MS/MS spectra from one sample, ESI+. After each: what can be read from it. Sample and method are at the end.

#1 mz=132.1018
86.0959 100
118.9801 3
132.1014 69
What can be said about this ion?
Likely formula C6H13NO2 ([M+H]+, ion C6H14NO2+). A better scan would help confirm this. tR 8.6 min.
Ranked candidates for C6H13NO2 [M+H]+: Leucine, CC(C)CC(N)C(=O)O: 0.43; Isoleucine, CCC(C)C(N)C(=O)O: 0.06; none of these: 0.51
Fragment ions: 132.1014 C6H14NO2+ precursor; 86.0959 C5H12N+ (CH2O2 lost)

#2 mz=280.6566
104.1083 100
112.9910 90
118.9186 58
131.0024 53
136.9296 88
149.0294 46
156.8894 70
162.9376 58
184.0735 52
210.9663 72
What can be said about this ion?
Reads as inorganic or metal-containing ion. A better scan would help confirm this. tR 8.7 min.

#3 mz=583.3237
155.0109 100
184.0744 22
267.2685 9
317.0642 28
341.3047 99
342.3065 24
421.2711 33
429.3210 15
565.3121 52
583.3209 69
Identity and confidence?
Likely the lipid LPI 18:0 (C27H53O12P, [M+H-H2O]+). tR 9.4 min.
Fragment ions: 583.3209 C27H52O11P+ precursor; 565.3121 C27H50O10P+ (H2O lost); 429.3210 C24H45O6+; 421.2711 C21H42O6P+; 341.3047 C21H41O3+; 267.2685 C18H35O+; 155.0109 C3H8O5P+

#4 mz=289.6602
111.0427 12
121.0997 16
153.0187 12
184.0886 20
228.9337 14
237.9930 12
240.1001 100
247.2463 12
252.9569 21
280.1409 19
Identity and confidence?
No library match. No formula scored well. tR 8.7 min.

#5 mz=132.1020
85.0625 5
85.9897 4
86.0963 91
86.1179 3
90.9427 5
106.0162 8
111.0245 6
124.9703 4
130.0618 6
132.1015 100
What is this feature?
Likely formula C6H13NO2 ([M+H]+, ion C6H14NO2+). A better scan would help confirm this. tR 9.3 min.
Ranked candidates for C6H13NO2 [M+H]+: Isoleucine, CCC(C)C(N)C(=O)O: 0.15; Leucine, CC(C)CC(N)C(=O)O: 0.03; none of these: 0.82
Fragment ions: 132.1015 C6H14NO2+ precursor; 86.0963 C5H12N+ (CH2O2 lost)

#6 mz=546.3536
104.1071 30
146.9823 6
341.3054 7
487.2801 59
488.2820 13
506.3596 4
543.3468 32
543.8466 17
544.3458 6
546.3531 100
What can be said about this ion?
Likely the lipid LPC 18:0 (C26H54NO7P, [M+Na]+). tR 9.2 min.
Fragment ions: 546.3531 C26H54NNaO7P+ precursor; 487.2801 C23H45NaO7P+ (C3H9N lost); 341.3054 C21H41O3+; 146.9823 C2H5NaO4P+; 104.1071 C5H14NO+

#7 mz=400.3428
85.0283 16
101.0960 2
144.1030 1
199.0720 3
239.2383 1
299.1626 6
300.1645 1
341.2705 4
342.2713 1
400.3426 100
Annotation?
Ion formula C23H46NO4+; adduct and structure open. A better scan would help confirm this. tR 8.8 min.
Fragment ions: 400.3426 C23H46NO4+ precursor; 101.0960 C6H13O+; 85.0283 C4H5O2+

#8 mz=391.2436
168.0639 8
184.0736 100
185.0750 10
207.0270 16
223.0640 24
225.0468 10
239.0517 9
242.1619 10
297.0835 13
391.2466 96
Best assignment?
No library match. Tentative formulas, best first: C18H35N2O7+, score 0.08. tR 9.1 min.

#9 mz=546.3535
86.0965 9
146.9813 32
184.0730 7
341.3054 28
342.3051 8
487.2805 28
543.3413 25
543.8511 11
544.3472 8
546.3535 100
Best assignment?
A weak lead: LPC 18:0, C26H54NO7P, [M+Na]+. tR 9.1 min.
Fragment ions: 546.3535 C26H54NNaO7P+ precursor; 487.2805 C23H45NaO7P+ (C3H9N lost); 341.3054 C21H41O3+; 146.9813 C2H5NaO4P+; 86.0965 C5H12N+

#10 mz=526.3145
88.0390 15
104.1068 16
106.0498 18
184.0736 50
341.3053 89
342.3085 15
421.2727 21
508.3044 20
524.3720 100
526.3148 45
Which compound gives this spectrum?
Ion formula C24H49NO9P+; adduct and structure open. tR 9.3 min.
Fragment ions: 526.3148 C24H49NO9P+ precursor; 508.3044 C24H47NO8P+ (H2O lost); 421.2727 C21H42O6P+; 341.3053 C21H41O3+; 184.0736 C5H15NO4P+; 106.0498 C3H8NO3+; 104.1068 C5H14NO+; 88.0390 C3H6NO2+

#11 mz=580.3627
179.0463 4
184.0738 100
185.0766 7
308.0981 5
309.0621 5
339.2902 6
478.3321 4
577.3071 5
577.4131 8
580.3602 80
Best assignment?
Tentative composition C28H55NO9P+. A better scan would help confirm this. tR 8.7 min.
Fragment ions: 580.3602 C28H55NO9P+ precursor; 339.2902 C21H39O3+; 179.0463 C6H12O4P+

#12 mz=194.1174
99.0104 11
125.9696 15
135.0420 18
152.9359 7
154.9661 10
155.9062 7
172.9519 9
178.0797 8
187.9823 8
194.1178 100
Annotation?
Tentative composition C11H16NO2+. tR 8.8 min.

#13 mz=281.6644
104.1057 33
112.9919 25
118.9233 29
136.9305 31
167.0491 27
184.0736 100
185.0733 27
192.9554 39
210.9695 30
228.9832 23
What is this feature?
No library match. No formula scored well. tR 9.3 min.

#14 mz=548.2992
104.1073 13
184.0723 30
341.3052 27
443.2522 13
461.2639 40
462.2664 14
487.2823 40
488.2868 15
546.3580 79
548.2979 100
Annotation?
Ion formula C24H48NNaO9P+; adduct and structure open. tR 9.3 min.

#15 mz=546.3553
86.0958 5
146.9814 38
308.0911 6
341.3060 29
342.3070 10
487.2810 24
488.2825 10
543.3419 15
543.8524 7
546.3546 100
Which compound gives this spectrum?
A weak lead: LPC 18:0, C26H54NO7P, [M+Na]+. tR 9.1 min.
Fragment ions: 546.3546 C26H54NNaO7P+ precursor; 487.2810 C23H45NaO7P+ (C3H9N lost); 146.9814 C2H5NaO4P+; 86.0958 C5H12N+

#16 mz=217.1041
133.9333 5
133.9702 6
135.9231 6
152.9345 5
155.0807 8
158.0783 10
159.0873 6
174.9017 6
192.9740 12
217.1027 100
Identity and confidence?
Reads as inorganic or metal-containing ion. A better scan would help confirm this. tR 8.8 min.

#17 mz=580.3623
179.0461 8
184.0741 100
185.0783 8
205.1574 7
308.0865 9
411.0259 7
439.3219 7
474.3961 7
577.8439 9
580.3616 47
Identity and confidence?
Likely formula C28H54NO9P ([M+H]+, ion C28H55NO9P+). A better scan would help confirm this. tR 8.9 min.
Fragment ions: 580.3616 C28H55NO9P+ precursor; 308.0865 C11H19NO7P+; 205.1574 C14H21O+; 184.0741 C12H10NO+; 179.0461 C6H12O4P+

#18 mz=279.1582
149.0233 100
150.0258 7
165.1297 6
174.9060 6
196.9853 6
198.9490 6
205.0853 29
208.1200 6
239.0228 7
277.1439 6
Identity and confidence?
Tentatively Dibutyl phthalate, CCCCOC(=O)c1ccccc1C(=O)OCCCC or a related isomer (C16H22O4, [M+H]+). A better scan would help confirm this. tR 9.0 min.
Ranked candidates for C16H22O4 [M+H]+: Dibutyl phthalate, CCCCOC(=O)c1ccccc1C(=O)OCCCC: 0.27; Butyl isobutyl phthalate, CCCCOC(=O)c1ccccc1C(=O)OCC(C)C: 0.10; Diisobutyl phthalate, CC(C)COC(=O)c1ccccc1C(=O)OCC(C)C: 0.03; none of these: 0.60
Fragment ions: 205.0853 C12H13O3+ (C4H10O lost); 149.0233 C8H5O3+

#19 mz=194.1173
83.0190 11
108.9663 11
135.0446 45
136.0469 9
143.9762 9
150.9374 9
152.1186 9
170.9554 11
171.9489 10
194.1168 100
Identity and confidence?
Likely formula C11H15NO2 ([M+H]+, ion C11H16NO2+). tR 8.9 min.

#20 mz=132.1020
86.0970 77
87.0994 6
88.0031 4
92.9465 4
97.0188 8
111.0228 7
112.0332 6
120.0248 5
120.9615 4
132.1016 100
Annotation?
Tentatively Leucine, CC(C)CC(N)C(=O)O or a related isomer (C6H13NO2, [M+H]+). Class: Carboxylic acids and derivatives. A better scan would help confirm this. tR 9.3 min.
Ranked candidates for C6H13NO2 [M+H]+: Leucine, CC(C)CC(N)C(=O)O: 0.67; Isoleucine, CCC(C)C(N)C(=O)O: 0.04; none of these: 0.29
Fragment ions: 132.1016 C6H14NO2+ precursor; 86.0970 C5H12N+ (CH2O2 lost)

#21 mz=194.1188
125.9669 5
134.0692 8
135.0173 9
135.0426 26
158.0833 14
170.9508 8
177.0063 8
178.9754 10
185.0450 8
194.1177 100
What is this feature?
Ion formula C11H16NO2+; adduct and structure open. A better scan would help confirm this. tR 8.6 min.

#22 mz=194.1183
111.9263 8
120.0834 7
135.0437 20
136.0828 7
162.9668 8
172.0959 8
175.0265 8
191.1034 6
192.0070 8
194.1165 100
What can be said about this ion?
Ion formula C11H16NO2+; adduct and structure open. A better scan would help confirm this. tR 8.7 min.

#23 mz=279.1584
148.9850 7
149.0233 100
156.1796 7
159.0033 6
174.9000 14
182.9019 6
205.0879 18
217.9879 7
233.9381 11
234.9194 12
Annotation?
Tentatively Dibutyl phthalate, CCCCOC(=O)c1ccccc1C(=O)OCCCC or a related isomer (C16H22O4, [M+H]+). tR 9.0 min.
Ranked candidates for C16H22O4 [M+H]+: Dibutyl phthalate, CCCCOC(=O)c1ccccc1C(=O)OCCCC: 0.33; Butyl isobutyl phthalate, CCCCOC(=O)c1ccccc1C(=O)OCC(C)C: 0.13; Diisobutyl phthalate, CC(C)COC(=O)c1ccccc1C(=O)OCC(C)C: 0.04; none of these: 0.50
Fragment ions: 149.0233 C8H5O3+

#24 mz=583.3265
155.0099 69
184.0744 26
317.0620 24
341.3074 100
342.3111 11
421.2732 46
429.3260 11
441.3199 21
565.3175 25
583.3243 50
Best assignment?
Tentative composition C27H52O11P+. A better scan would help confirm this. tR 9.4 min.

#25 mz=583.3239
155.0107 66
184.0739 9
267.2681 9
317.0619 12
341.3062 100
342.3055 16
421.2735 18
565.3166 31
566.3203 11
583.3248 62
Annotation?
Likely the lipid LPI 18:0 (C27H53O12P, [M+H-H2O]+). tR 9.4 min.
Fragment ions: 583.3248 C27H52O11P+ precursor; 341.3062 C21H41O3+; 317.0619 C9H18O10P+; 267.2681 C18H35O+; 155.0107 C3H8O5P+

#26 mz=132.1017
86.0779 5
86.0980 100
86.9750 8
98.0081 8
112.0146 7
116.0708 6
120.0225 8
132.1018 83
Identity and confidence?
Ion formula C6H14NO2+; adduct and structure open. A better scan would help confirm this. tR 8.6 min.

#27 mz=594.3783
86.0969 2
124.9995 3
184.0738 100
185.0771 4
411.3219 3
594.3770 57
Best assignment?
A weak lead: PC 21:1;O, C29H56NO9P, [M+H]+. tR 8.9 min.

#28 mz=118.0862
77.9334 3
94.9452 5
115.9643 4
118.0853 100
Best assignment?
Ion formula C5H12NO2+; adduct and structure open. tR 8.7 min.

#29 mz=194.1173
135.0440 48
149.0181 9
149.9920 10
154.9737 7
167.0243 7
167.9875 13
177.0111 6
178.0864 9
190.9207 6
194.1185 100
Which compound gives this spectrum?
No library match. Tentative formulas, best first: C11H16NO2+, score 0.17. Mass differences fit C3H9N to 135.0440. tR 8.9 min.

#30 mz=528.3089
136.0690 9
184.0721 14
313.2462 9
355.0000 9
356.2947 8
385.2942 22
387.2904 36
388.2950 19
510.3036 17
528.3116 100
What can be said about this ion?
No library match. No formula scored well. Mass differences fit C2H8NO4P to 387.2904. tR 8.6 min.

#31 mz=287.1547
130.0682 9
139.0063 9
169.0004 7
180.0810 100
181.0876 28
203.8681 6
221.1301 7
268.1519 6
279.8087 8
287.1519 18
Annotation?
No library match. Tentative formulas, best first: C20H19N2+, score 0.36. tR 9.1 min.

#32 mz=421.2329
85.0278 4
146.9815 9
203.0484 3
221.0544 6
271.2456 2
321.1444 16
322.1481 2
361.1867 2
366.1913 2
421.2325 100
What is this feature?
Tentatively Tri(butoxyethyl)phosphate, CCCCOCCOP(=O)(OCCOCCCC)OCCOCCCC (C18H39O7P, [M+Na]+). tR 8.8 min.
Ranked candidates for C18H39O7P [M+Na]+: Tri(butoxyethyl)phosphate, CCCCOCCOP(=O)(OCCOCCCC)OCCOCCCC: 0.71; none of these: 0.29
Fragment ions: 421.2325 C18H39NaO7P+ precursor; 321.1444 C12H27NaO6P+; 221.0544 C6H15NaO5P+; 146.9815 C2H5NaO4P+; 85.0278 C4H5O2+

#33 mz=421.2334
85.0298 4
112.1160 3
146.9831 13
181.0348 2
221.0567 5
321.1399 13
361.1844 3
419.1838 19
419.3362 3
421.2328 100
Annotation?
Tentative composition C18H39NaO7P+. tR 8.8 min.

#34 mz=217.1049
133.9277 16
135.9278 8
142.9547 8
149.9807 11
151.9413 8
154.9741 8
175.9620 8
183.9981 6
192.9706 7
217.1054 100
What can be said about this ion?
Reads as inorganic or metal-containing ion. A better scan would help confirm this. tR 8.8 min.

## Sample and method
Sample origin: Mus musculus
MS platform: maXis
Health: autism spectrum disorder model
Data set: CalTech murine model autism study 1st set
